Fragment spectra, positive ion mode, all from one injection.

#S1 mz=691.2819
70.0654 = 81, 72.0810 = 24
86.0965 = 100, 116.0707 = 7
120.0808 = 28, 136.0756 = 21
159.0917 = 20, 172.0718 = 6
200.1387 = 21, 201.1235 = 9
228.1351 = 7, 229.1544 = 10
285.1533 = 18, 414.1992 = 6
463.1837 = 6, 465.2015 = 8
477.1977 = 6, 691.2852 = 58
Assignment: Tentative composition C35H44N2NaO11+. Another ion of the same compound would help confirm this. (p = 0.71). Elutes at 177 s.
Fragment ions: m/z 70.0654 C4H8N+ | m/z 72.0810 C4H10N+ | m/z 86.0965 C5H12N+ | m/z 116.0707 C5H10NO2+ | m/z 120.0808 C8H10N+ | m/z 136.0756 C8H10NO+ | m/z 159.0917 C10H11N2+ | m/z 228.1351 C13H19NNaO+ | m/z 229.1544 C11H21N2O3+ | m/z 285.1533 C11H25O8+ | m/z 477.1977 C25H30N2NaO6+ | m/z 691.2852 precursor

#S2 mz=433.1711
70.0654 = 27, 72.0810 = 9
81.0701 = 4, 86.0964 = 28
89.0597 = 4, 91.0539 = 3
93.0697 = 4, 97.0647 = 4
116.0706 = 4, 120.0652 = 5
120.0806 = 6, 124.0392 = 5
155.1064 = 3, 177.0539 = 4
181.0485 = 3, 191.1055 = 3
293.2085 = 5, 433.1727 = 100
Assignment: Tentatively COc1cc(C=CC(=O)NCCCCNC(=O)C=Cc2ccc(O)cc2)ccc1O (C23H26N2O5, [M+Na]+). Likely class: Cinnamic acids and derivatives. Another ion of the same compound would help confirm this. (p = 0.59). Elutes at 192 s.
Fragment ions: m/z 70.0654 C4H8N+ | m/z 72.0810 C4H10N+ | m/z 81.0701 C6H9+ | m/z 86.0964 C5H12N+ | m/z 91.0539 C7H7+ | m/z 93.0697 C7H9+ | m/z 97.0647 C6H9O+ | m/z 116.0706 C5H10NO2+ | m/z 120.0652 C4H10NO3+ | m/z 120.0806 C8H10N+ | m/z 124.0392 C6H6NO2+ | m/z 155.1064 C9H15O2+ | m/z 177.0539 C10H9O3+ | m/z 181.0485 C9H9O4+ | m/z 191.1055 C12H15O2+ | m/z 433.1727 precursor

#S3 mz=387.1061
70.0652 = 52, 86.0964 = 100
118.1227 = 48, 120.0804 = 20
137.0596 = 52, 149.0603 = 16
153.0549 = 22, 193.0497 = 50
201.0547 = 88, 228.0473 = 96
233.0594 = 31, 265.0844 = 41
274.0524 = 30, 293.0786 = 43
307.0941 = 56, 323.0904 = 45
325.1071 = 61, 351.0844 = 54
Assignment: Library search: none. Tentative formulas, best first: C12H23N2O10S+ (96% of fragment height). Precursor loses 2 H2O to 351.0844, CH2O2 + H2O to 323.0904. Small ions: 153.0549 C8H9O3+, 120.0804 C8H10N+, 118.1227 C6H16NO+, 86.0964 C5H12N+, 70.0652 C4H8N+. Possible markers: 120.0804 (phenylalanine immonium), 86.0964 (leucine or isoleucine immonium), 70.0652 (proline immonium). Elutes at 196 s.

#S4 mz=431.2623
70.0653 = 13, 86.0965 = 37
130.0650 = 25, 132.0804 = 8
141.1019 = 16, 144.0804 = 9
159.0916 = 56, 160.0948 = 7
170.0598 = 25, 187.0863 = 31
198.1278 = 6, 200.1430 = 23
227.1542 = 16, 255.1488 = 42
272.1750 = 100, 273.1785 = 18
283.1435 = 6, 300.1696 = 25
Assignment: Tentatively CCC(C)C(NC(=O)C(N)Cc1c[nH]c2ccccc12)C(=O)NC(CC(C)C)C(=O)O or a related isomer (C23H34N4O4, [M+H]+). (p = 0.53). Elutes at 184 s.
Possible structures for C23H34N4O4 [M+H]+ (probability): CCC(C)C(NC(=O)C(N)Cc1c[nH]c2ccccc12)C(=O)NC(CC(C)C)C(=O)O, p=13% | CCC(C)C(NC(=O)C(CC(C)C)NC(=O)C(N)Cc1c[nH]c2ccccc12)C(=O)O, p=11% | CCC(C)C(NC(=O)C(NC(=O)C(N)Cc1c[nH]c2ccccc12)C(C)CC)C(=O)O, p=9% | CC(C)CC(NC(=O)C(CC(C)C)NC(=O)C(N)Cc1c[nH]c2ccccc12)C(=O)O, p=9% | something else, p=58%
Fragment ions: m/z 70.0653 C4H8N+ | m/z 86.0965 C5H12N+ | m/z 130.0650 C9H8N+ | m/z 132.0804 C9H10N+ | m/z 141.1019 C7H13N2O+ | m/z 144.0804 C10H10N+ | m/z 159.0916 C10H11N2+ | m/z 170.0598 C11H8NO+ | m/z 187.0863 C11H11N2O+ | m/z 198.1278 C14H16N+ | m/z 200.1430 C14H18N+ | m/z 227.1542 C15H19N2+ | m/z 255.1488 C16H19N2O+ | m/z 272.1750 C16H22N3O+ | m/z 283.1435 C17H19N2O2+ | m/z 300.1696 C17H22N3O2+

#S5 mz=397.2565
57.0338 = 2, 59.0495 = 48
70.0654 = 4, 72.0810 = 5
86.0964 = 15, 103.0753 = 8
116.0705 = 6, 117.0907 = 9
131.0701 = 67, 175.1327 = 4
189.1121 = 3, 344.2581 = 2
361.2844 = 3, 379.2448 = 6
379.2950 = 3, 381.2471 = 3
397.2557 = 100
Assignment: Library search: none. Formula: undetermined. Small ions: 116.0705 C5H10NO2+, 86.0964 C5H12N+, 72.0810 C4H10N+, 70.0654 C4H8N+, 59.0495 C3H7O+. Possible markers: 86.0964 (leucine or isoleucine immonium). Elutes at 195 s.

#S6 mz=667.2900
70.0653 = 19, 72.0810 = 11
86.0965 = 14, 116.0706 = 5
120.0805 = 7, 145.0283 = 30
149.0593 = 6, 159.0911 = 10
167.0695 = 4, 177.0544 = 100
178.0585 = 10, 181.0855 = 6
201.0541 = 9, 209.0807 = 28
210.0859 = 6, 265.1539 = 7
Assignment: Tentative composition C35H43N2O11+. A better scan would help confirm this. (p = 0.70). Elutes at 187 s.
Fragment ions: m/z 70.0653 C4H8N+ | m/z 72.0810 C4H10N+ | m/z 86.0965 C5H12N+ | m/z 116.0706 C5H10NO2+ | m/z 120.0805 C8H10N+ | m/z 145.0283 C9H5O2+ | m/z 149.0593 C9H9O2+ | m/z 159.0911 C10H11N2+ | m/z 177.0544 C10H9O3+ | m/z 181.0855 C10H13O3+ | m/z 201.0541 C12H9O3+ | m/z 209.0807 C11H13O4+ | m/z 265.1539 C14H21N2O3+

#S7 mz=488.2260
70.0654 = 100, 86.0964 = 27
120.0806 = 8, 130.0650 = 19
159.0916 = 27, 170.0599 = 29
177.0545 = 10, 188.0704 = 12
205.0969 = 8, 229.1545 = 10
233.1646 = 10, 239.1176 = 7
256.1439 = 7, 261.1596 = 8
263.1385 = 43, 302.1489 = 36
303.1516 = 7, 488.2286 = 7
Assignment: Likely NC(Cc1c[nH]c2ccccc12)C(=O)N1CCCC1C(=O)NC(Cc1c[nH]c2ccccc12)C(=O)O or a close isomer (C27H29N5O4, [M+H]+). (p = 0.73). Elutes at 182 s.
Possible structures for C27H29N5O4 [M+H]+ (probability): NC(Cc1c[nH]c2ccccc12)C(=O)N1CCCC1C(=O)NC(Cc1c[nH]c2ccccc12)C(=O)O, p=73% | something else, p=27%
Fragment ions: m/z 70.0654 C4H8N+ | m/z 86.0964 C5H12N+ | m/z 120.0806 C8H10N+ | m/z 130.0650 C9H8N+ | m/z 159.0916 C10H11N2+ | m/z 170.0599 C11H8NO+ | m/z 177.0545 C10H9O3+ | m/z 188.0704 C11H10NO2+ | m/z 205.0969 C11H13N2O2+ | m/z 229.1545 C11H21N2O3+ | m/z 233.1646 C14H21N2O+ | m/z 239.1176 C15H15N2O+ | m/z 256.1439 C15H18N3O+ | m/z 261.1596 C15H21N2O2+ | m/z 263.1385 C14H19N2O3+ | m/z 302.1489 C16H20N3O3+ | m/z 488.2286 precursor

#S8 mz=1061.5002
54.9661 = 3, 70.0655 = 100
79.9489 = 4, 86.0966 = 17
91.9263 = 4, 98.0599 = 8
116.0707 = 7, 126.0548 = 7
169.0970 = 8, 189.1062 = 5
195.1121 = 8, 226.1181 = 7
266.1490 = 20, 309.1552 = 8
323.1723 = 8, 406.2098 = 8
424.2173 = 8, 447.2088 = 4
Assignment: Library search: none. Formula: undetermined. Small ions: 116.0707 C5H10NO2+, 86.0966 C5H12N+, 70.0655 C4H8N+. Possible markers: 86.0966 (leucine or isoleucine immonium), 70.0655 (proline immonium). Elutes at 183 s.

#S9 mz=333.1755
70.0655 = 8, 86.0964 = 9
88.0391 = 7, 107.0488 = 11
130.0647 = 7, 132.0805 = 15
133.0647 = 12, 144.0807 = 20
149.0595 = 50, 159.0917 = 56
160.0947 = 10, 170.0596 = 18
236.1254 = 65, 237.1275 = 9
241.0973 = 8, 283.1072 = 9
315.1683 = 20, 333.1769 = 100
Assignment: Ion C16H26N2NaO4+, likely [M+Na]+ of C16H26N2O4; structure open. (p = 0.86). Elutes at 180 s.
Fragment ions: m/z 70.0655 C4H8N+ | m/z 86.0964 C5H12N+ | m/z 88.0391 C3H6NO2+ | m/z 107.0488 C7H7O+ | m/z 130.0647 C9H8N+ | m/z 132.0805 C9H10N+ | m/z 133.0647 C9H9O+ | m/z 144.0807 C10H10N+ | m/z 149.0595 C9H9O2+ | m/z 159.0917 C10H11N2+ | m/z 170.0596 C11H8NO+ | m/z 236.1254 C11H19NNaO3+ | m/z 315.1683 C16H24N2NaO3+ | m/z 333.1769 precursor

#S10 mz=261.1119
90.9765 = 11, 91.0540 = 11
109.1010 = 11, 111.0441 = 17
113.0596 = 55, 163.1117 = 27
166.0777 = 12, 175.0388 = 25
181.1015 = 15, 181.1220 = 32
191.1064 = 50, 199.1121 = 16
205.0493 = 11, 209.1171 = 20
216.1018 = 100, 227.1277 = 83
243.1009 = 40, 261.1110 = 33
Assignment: Ion C15H17O4+, likely [M+H]+ of C15H16O4; structure open. (p = 0.88). Elutes at 177 s.
Fragment ions: m/z 91.0540 C7H7+ | m/z 109.1010 C8H13+ | m/z 111.0441 C6H7O2+ | m/z 113.0596 C6H9O2+ | m/z 163.1117 C11H15O+ | m/z 166.0777 C13H10+• | m/z 175.0388 C10H7O3+ | m/z 181.1015 C14H13+ | m/z 191.1064 C12H15O2+ | m/z 199.1121 C14H15O+ | m/z 205.0493 C11H9O4+ | m/z 243.1009 C15H15O3+ | m/z 261.1110 precursor

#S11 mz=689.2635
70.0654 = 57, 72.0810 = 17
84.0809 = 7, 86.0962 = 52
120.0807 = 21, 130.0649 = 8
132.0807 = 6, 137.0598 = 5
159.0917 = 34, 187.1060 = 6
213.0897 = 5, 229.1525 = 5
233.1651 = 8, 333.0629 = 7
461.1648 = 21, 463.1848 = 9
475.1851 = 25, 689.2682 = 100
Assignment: Tentative composition C35H42N2NaO11+. Another ion of the same compound would help confirm this. (p = 0.59). Elutes at 186 s.
Fragment ions: m/z 70.0654 C4H8N+ | m/z 72.0810 C4H10N+ | m/z 84.0809 C5H10N+ | m/z 86.0962 C5H12N+ | m/z 120.0807 C8H10N+ | m/z 130.0649 C9H8N+ | m/z 132.0807 C9H10N+ | m/z 137.0598 C8H9O2+ | m/z 159.0917 C10H11N2+ | m/z 187.1060 C6H16N2NaO3+ | m/z 229.1525 C9H22N2NaO3+ | m/z 233.1651 C14H21N2O+ | m/z 689.2682 precursor

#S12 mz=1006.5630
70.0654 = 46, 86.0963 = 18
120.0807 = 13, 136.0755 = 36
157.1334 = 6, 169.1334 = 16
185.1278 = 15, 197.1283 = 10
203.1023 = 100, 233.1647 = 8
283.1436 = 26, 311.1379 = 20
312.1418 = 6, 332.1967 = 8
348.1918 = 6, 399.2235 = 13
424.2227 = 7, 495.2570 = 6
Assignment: Tentative composition C51H76N9O12+. (p = 0.74). Elutes at 195 s.
Fragment ions: m/z 70.0654 C4H8N+ | m/z 86.0963 C5H12N+ | m/z 120.0807 C8H10N+ | m/z 136.0755 C8H10NO+ | m/z 157.1334 C8H17N2O+ | m/z 169.1334 C9H17N2O+ | m/z 185.1278 C9H17N2O2+ | m/z 197.1283 C10H17N2O2+ | m/z 203.1023 C8H15N2O4+ | m/z 233.1647 C14H21N2O+ | m/z 283.1436 C17H19N2O2+ | m/z 332.1967 C18H26N3O3+

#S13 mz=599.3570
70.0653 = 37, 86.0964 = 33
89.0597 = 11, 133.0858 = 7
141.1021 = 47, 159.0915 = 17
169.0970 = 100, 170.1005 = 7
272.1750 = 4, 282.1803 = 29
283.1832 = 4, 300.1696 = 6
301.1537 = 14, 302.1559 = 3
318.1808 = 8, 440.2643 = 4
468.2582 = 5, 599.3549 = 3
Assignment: Tentatively CCC(C)C(NC(=O)C(C)NC(=O)C1CCCN1C(=O)C(N)Cc1c[nH]c2ccccc12)C(=O)NC(CC(C)C)C(=O)O or a related isomer (C31H46N6O6, [M+H]+). (p = 0.51). Elutes at 188 s.
Fragment ions: m/z 70.0653 C4H8N+ | m/z 86.0964 C5H12N+ | m/z 141.1021 C7H13N2O+ | m/z 159.0915 C10H11N2+ | m/z 169.0970 C8H13N2O2+ | m/z 272.1750 C16H22N3O+ | m/z 282.1803 C14H24N3O3+ | m/z 300.1696 C17H22N3O2+ | m/z 301.1537 C17H21N2O3+ | m/z 318.1808 C17H24N3O3+ | m/z 440.2643 C24H34N5O3+ | m/z 468.2582 C25H34N5O4+ | m/z 599.3549 precursor

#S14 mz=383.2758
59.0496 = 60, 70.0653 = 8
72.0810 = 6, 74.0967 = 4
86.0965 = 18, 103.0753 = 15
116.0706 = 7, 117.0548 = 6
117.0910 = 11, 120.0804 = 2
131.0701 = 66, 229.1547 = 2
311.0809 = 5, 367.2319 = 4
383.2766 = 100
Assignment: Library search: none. Formula: undetermined. Small ions: 117.0548 C5H9O3+, 116.0706 C5H10NO2+, 86.0965 C5H12N+, 74.0967 C4H12N+, 72.0810 C4H10N+, 70.0653 C4H8N+, 59.0496 C3H7O+. Possible markers: 86.0965 (leucine or isoleucine immonium). Elutes at 185 s.

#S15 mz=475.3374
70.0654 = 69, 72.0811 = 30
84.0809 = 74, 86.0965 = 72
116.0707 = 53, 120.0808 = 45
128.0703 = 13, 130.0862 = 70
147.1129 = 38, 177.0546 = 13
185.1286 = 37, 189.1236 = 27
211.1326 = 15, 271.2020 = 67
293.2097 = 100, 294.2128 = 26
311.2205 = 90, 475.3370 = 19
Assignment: Tentative composition C24H47N2O7+. (p = 0.59). Elutes at 179 s.
Fragment ions: m/z 70.0654 C4H8N+ | m/z 72.0811 C4H10N+ | m/z 84.0809 C5H10N+ | m/z 86.0965 C5H12N+ | m/z 116.0707 C5H10NO2+ | m/z 120.0808 C8H10N+ | m/z 128.0703 C6H10NO2+ | m/z 130.0862 C6H12NO2+ | m/z 147.1129 C6H15N2O2+ | m/z 177.0546 C10H9O3+ | m/z 185.1286 C9H17N2O2+ | m/z 189.1236 C8H17N2O3+ | m/z 211.1326 C12H19O3+ | m/z 271.2020 C14H27N2O3+ | m/z 311.2205 C18H31O4+ | m/z 475.3370 precursor

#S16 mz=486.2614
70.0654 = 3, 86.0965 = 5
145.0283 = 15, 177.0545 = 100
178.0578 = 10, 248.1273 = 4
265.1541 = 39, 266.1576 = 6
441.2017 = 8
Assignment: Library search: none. Tentative formulas, best first: C23H40N3O6S+ (90% of fragment height). Elutes at 185 s.

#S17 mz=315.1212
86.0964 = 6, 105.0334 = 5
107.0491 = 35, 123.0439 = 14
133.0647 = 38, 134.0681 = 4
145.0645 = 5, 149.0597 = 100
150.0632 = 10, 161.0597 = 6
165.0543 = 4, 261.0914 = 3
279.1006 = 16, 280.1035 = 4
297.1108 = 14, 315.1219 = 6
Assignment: Ion C18H19O5+, likely [M+H]+ of C18H18O5; structure open. Likely class: Furanoid lignans. (p = 0.98). Elutes at 180 s.
Possible structures for C18H18O5 [M+H]+ (probability): 4-Hydroxyenterolactone, O=C1OCC(Cc2cccc(O)c2)C1Cc1ccc(O)c(O)c1, p=23% | 4'-Hydroxyenterolactone, O=C1OCC(Cc2ccc(O)c(O)c2)C1Cc1cccc(O)c1, p=20% | 5-Hydroxyenterolactone, O=C1OCC(Cc2cccc(O)c2)C1Cc1cc(O)cc(O)c1, p=6% | 2'-Hydroxyenterolactone, O=C1OCC(Cc2cccc(O)c2O)C1Cc1cccc(O)c1, p=5% | something else, p=46%
Fragment ions: m/z 105.0334 C7H5O+ | m/z 107.0491 C7H7O+ | m/z 123.0439 C7H7O2+ | m/z 133.0647 C9H9O+ | m/z 145.0645 C10H9O+ | m/z 149.0597 C9H9O2+ | m/z 161.0597 C10H9O2+ | m/z 165.0543 C9H9O3+ | m/z 279.1006 C18H15O3+ | m/z 297.1108 C18H17O4+ | m/z 315.1219 precursor

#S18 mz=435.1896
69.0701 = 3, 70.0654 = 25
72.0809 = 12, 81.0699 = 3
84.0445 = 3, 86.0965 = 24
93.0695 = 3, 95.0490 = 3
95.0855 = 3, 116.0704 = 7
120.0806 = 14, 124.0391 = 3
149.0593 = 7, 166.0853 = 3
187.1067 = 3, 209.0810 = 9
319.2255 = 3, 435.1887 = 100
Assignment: Ion C23H28N2NaO5+, likely [M+Na]+ of C23H28N2O5; structure open. Likely class: Cinnamic acids and derivatives. Another ion of the same compound would help confirm this. (p = 0.85). Elutes at 178 s.
Fragment ions: m/z 69.0701 C5H9+ | m/z 70.0654 C4H8N+ | m/z 72.0809 C4H10N+ | m/z 81.0699 C6H9+ | m/z 84.0445 C4H6NO+ | m/z 86.0965 C5H12N+ | m/z 93.0695 C7H9+ | m/z 95.0490 C6H7O+ | m/z 95.0855 C7H11+ | m/z 116.0704 C5H10NO2+ | m/z 120.0806 C8H10N+ | m/z 124.0391 C6H6NO2+ | m/z 149.0593 C9H9O2+ | m/z 166.0853 C9H12NO2+ | m/z 187.1067 C8H15N2O3+ | m/z 209.0810 C11H13O4+ | m/z 435.1887 precursor

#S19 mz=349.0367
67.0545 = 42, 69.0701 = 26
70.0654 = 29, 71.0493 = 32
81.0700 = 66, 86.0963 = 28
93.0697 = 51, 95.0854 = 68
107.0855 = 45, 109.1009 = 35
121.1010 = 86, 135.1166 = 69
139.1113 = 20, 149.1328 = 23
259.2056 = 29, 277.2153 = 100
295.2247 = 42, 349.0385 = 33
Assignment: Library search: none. Formula: undetermined. Small ions: 135.1166 C10H15+, 121.1010 C9H13+, 109.1009 C8H13+, 107.0855 C8H11+, 95.0854 C7H11+, 93.0697 C7H9+, 86.0963 C5H12N+, 81.0700 C6H9+, 70.0654 C4H8N+, 69.0701 C5H9+, 67.0545 C5H7+. Possible markers: 86.0963 (leucine or isoleucine immonium), 70.0654 (proline immonium). Elutes at 183 s.

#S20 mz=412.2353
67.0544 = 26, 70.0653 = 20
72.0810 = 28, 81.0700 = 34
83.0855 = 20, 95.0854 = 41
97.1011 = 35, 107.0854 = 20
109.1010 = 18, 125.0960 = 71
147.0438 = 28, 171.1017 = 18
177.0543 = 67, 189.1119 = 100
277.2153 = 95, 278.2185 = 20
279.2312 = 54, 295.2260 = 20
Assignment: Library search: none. Formula: undetermined. Small ions: 109.1010 C8H13+, 107.0854 C8H11+, 97.1011 C7H13+, 95.0854 C7H11+, 83.0855 C6H11+, 81.0700 C6H9+, 72.0810 C4H10N+, 70.0653 C4H8N+, 67.0544 C5H7+. Possible markers: 70.0653 (proline immonium). Elutes at 193 s.

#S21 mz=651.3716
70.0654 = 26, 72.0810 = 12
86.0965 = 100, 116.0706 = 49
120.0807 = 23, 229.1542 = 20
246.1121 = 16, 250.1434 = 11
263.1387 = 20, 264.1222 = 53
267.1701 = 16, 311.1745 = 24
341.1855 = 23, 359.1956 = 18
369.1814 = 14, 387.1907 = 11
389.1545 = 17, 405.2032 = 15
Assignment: Tentative composition C29H52N6NaO9+. Another ion of the same compound would help confirm this. (p = 0.54). Elutes at 181 s.
Fragment ions: m/z 70.0654 C4H8N+ | m/z 72.0810 C4H10N+ | m/z 86.0965 C5H12N+ | m/z 116.0706 C5H10NO2+ | m/z 120.0807 C8H10N+ | m/z 229.1542 C11H21N2O3+ | m/z 246.1121 C14H16NO3+ | m/z 250.1434 C14H20NO3+ | m/z 387.1907 C19H28N2NaO5+

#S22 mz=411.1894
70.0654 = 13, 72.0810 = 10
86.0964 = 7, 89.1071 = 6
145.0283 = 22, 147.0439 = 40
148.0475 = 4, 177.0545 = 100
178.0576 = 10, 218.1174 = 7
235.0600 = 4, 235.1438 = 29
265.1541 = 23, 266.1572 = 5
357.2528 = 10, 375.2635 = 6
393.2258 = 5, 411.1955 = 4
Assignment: Tentatively COc1cc(C=CC(=O)NCCCCNC(=O)C=Cc2ccc(O)cc2)ccc1O (C23H26N2O5, [M+H]+). Likely class: Cinnamic acids and derivatives. (p = 0.70). Elutes at 182 s.
Possible structures for C23H26N2O5 [M+H]+ (probability): COc1cc(C=CC(=O)NCCCCNC(=O)C=Cc2ccc(O)cc2)ccc1O, p=70% | Coumaroyl feruloylputrescine, COc1cc(C=CC(=O)N(CCCCN)C(=O)C=Cc2ccc(O)cc2)ccc1O, p=4% | something else, p=26%
Fragment ions: m/z 70.0654 C4H8N+ | m/z 72.0810 C4H10N+ | m/z 86.0964 C5H12N+ | m/z 89.1071 C4H13N2+ | m/z 145.0283 C9H5O2+ | m/z 147.0439 C9H7O2+ | m/z 177.0545 C10H9O3+ | m/z 218.1174 C13H16NO2+ | m/z 235.0600 C12H11O5+ | m/z 235.1438 C13H19N2O2+ | m/z 265.1541 C14H21N2O3+ | m/z 411.1955 precursor

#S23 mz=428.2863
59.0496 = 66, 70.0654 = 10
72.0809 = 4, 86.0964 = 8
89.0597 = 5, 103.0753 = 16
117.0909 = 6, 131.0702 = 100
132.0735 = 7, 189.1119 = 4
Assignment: Ion C19H42NO9+, likely [M+NH4]+ of C19H38O9; structure open. (p = 0.86). Elutes at 188 s.
Fragment ions: m/z 59.0496 C3H7O+ | m/z 89.0597 C4H9O2+ | m/z 103.0753 C5H11O2+ | m/z 117.0909 C6H13O2+ | m/z 131.0702 C6H11O3+ | m/z 189.1119 C9H17O4+

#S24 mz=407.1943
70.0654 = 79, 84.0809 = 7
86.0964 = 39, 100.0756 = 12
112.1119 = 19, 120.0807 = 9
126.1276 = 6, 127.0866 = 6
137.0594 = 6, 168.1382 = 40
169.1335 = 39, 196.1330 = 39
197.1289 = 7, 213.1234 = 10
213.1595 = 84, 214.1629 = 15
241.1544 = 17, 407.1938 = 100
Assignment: Ion C22H28N2NaO4+, likely [M+Na]+ of C22H28N2O4; structure open. Another ion of the same compound would help confirm this. (p = 0.90). Elutes at 177 s.
Fragment ions: m/z 70.0654 C4H8N+ | m/z 84.0809 C5H10N+ | m/z 86.0964 C5H12N+ | m/z 100.0756 C5H10NO+ | m/z 112.1119 C7H14N+ | m/z 120.0807 C8H10N+ | m/z 126.1276 C8H16N+ | m/z 127.0866 C6H11N2O+ | m/z 137.0594 C8H9O2+ | m/z 168.1382 C10H18NO+ | m/z 169.1335 C9H17N2O+ | m/z 196.1330 C11H18NO2+ | m/z 213.1595 C11H21N2O2+ | m/z 407.1938 precursor

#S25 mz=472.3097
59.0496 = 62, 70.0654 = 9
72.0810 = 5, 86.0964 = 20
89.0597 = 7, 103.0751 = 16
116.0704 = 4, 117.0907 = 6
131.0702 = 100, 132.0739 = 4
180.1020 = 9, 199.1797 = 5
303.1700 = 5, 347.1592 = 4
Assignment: Tentative composition C21H46NO10+. A better scan would help confirm this. (p = 0.74). Elutes at 194 s.
Fragment ions: m/z 59.0496 C3H7O+ | m/z 89.0597 C4H9O2+ | m/z 103.0751 C5H11O2+ | m/z 117.0907 C6H13O2+ | m/z 131.0702 C6H11O3+ | m/z 180.1020 C10H14NO2+

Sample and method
Organism: Mus musculus
MS platform: Q Exactive
Strain: C57BL/6N
Material: feces
Method: C18 UHPLC, Q Exactive, positive mode
Study: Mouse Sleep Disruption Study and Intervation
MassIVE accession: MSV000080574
